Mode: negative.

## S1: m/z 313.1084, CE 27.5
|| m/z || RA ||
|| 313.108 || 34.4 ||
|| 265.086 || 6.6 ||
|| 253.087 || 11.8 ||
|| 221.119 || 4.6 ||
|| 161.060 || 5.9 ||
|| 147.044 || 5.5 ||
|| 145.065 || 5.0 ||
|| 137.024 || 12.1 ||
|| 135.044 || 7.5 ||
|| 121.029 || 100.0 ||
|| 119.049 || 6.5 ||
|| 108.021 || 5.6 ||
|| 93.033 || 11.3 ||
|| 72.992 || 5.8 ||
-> The ion is C18H17O5-.

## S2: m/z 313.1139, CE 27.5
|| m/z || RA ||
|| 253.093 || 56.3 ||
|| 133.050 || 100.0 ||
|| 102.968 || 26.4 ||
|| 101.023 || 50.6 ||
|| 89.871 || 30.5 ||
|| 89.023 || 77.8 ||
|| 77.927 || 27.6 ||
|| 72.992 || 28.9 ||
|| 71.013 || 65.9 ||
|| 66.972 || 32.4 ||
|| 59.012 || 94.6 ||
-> Best ion formula, uncertain: C11H21O10-.

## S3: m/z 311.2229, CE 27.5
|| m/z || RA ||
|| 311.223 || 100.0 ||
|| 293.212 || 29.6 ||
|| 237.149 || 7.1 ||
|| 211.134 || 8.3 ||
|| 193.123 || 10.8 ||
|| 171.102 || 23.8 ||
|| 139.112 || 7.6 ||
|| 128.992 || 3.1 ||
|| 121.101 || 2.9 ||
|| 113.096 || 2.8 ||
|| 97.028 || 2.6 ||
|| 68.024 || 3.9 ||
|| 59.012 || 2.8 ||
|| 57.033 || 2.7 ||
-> Best ion formula, uncertain: C18H31O4-. This spectrum alone may not be enough to confirm it.

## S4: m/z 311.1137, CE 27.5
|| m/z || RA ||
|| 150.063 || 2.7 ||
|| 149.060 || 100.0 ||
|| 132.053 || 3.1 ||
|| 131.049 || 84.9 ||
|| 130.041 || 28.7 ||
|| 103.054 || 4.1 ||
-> C15H19O7-; most likely C15H20O7 as [M-H]-. No structure assigned.

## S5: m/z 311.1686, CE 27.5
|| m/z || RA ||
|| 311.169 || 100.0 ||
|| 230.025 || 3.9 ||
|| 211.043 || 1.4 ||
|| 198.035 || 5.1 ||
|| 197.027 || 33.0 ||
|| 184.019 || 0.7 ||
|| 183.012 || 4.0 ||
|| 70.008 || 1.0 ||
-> Best ion formula, uncertain: C17H27O3S-. This spectrum alone may not be enough to confirm it.

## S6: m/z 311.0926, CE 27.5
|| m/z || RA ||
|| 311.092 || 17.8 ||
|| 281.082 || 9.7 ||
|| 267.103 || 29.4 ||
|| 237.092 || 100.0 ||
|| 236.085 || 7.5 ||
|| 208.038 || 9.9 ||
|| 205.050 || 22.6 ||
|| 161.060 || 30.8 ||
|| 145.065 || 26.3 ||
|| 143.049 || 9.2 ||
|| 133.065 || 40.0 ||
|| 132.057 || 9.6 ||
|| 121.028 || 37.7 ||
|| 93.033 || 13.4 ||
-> C18H15O5-; most likely C18H16O5 as [M-H]-. No structure assigned.

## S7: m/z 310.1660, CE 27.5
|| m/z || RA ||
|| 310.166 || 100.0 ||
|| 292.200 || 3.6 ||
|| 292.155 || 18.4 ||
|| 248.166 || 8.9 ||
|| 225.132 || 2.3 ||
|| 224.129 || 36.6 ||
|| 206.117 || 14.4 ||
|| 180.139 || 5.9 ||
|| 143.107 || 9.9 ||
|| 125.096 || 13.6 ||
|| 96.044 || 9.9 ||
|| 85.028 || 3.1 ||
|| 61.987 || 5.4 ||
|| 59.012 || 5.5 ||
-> The ion is C16H24NO5-.

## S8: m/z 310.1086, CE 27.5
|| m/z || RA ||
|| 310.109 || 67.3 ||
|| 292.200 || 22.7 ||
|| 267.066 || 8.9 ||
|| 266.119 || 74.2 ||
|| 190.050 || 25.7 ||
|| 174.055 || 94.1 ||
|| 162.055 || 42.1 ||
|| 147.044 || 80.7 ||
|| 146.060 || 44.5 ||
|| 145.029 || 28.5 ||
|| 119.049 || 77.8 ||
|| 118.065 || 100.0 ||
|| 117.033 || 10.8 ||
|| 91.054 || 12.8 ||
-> C18H16NO4-; most likely C18H17NO4 as [M-H]-. No structure assigned.

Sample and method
Species named by the depositors: Cucurbita moschata
MS platform: Q Exactive
Project: Reference metabolome of Cucurbita moschata, several tissues, redundant spectra removed
